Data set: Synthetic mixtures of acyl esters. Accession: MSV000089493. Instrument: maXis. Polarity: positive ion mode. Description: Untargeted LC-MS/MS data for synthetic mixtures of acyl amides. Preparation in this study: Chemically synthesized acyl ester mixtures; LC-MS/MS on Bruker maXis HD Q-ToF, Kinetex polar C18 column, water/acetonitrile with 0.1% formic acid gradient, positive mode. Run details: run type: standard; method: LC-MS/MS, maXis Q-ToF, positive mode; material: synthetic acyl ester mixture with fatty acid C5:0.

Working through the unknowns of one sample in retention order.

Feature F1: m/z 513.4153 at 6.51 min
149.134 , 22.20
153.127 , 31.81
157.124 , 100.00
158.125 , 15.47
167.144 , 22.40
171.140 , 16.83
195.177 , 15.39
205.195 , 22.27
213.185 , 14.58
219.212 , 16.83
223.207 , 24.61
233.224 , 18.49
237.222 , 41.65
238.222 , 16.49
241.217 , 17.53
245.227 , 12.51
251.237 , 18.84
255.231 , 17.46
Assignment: Likely formula C30H56O6 ([M+H]+, ion C30H57O6+).

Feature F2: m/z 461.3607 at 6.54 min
149.046 , 0.58
223.064 , 0.81
225.044 , 0.84
299.061 , 1.10
345.276 , 2.13 <C21H38NaO2+>
346.282 , 0.56
359.294 , 17.30 <C24H39O2+>
360.296 , 3.58
361.299 , 0.79
458.350 , 0.67
459.335 , 0.75
461.360 , 100.00 <C27H50NaO4+ precursor>
Assignment: Tentative composition C27H50NaO4+. This scan alone may not settle the call.

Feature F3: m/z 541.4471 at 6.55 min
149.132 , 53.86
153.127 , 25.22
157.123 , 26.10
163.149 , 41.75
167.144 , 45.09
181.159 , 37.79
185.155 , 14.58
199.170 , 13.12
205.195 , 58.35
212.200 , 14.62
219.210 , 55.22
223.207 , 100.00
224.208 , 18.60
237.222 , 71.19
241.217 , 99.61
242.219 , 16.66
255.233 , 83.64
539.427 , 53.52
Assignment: Tentative composition C32H61O6+. This ion alone may not settle the call.
